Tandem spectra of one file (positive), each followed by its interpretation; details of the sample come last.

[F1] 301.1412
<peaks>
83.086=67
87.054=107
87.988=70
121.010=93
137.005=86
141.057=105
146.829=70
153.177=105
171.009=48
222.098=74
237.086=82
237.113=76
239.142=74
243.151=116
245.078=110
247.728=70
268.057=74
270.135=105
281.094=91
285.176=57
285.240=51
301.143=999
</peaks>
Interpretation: Best ion formula, uncertain: C16H22NaO4+. A better scan would help confirm this. Elutes at 6.4 min.

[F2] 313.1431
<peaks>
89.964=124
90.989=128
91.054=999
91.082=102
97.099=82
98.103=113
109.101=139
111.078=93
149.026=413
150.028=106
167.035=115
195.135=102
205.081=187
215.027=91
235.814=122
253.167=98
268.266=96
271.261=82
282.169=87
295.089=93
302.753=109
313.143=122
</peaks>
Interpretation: Likely formula C17H22O4 ([M+Na]+, ion C17H22NaO4+). Elutes at 6.3 min.

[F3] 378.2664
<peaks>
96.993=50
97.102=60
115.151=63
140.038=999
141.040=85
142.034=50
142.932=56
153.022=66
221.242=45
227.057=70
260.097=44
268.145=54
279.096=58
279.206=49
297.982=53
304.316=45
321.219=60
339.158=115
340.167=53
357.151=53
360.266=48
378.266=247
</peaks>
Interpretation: Best ion formula, uncertain: C22H36NO4+. Much of the strong signal is not assigned to this ion. Elutes at 6.3 min.

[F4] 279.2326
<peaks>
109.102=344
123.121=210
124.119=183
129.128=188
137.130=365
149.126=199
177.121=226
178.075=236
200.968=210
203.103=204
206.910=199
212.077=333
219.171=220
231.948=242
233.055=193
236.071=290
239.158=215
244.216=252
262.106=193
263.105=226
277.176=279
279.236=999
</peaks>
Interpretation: Fragments with one fitting formula: 129.128 C8H17O+. Elutes at 6.0 min.

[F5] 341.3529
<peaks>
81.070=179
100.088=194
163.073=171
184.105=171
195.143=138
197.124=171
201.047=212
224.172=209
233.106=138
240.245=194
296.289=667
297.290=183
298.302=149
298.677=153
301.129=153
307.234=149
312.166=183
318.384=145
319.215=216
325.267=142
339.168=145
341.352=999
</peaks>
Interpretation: Best ion formula, uncertain: C21H45N2O+. This spectrum alone may not be enough to confirm it. Much of the strong signal is not assigned to this ion. Elutes at 6.0 min.

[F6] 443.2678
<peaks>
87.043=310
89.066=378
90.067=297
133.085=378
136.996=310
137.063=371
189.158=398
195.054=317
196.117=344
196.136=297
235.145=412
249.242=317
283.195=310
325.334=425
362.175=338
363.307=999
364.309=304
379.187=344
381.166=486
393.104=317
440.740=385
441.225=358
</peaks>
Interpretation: Mass differences fit SO3 to 363.307. Fragments with one fitting formula: 87.043 C4H7O2+. Elutes at 6.2 min.

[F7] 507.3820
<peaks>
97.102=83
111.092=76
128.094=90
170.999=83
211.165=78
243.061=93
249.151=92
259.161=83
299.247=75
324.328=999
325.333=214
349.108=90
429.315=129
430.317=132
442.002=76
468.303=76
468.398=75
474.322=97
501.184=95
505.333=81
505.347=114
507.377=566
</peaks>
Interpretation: Fragments with one fitting formula: 111.092 C6H11N2+. Elutes at 6.4 min.

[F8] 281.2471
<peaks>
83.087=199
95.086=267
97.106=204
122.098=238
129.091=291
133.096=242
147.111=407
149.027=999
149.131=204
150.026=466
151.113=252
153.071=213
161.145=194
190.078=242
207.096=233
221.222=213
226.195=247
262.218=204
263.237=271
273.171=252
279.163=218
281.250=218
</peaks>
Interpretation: Fragments with one fitting formula: 129.091 C7H13O2+, 95.086 C7H11+, 83.087 C6H11+. Elutes at 6.4 min.

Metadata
Species: Homo sapiens
Acquired on: maXis
Run details: method: C18 reverse phase, ESI positive, maXis; clinical group: healthy; extract: ethanol-water (1:1); material: hand skin swab
Project: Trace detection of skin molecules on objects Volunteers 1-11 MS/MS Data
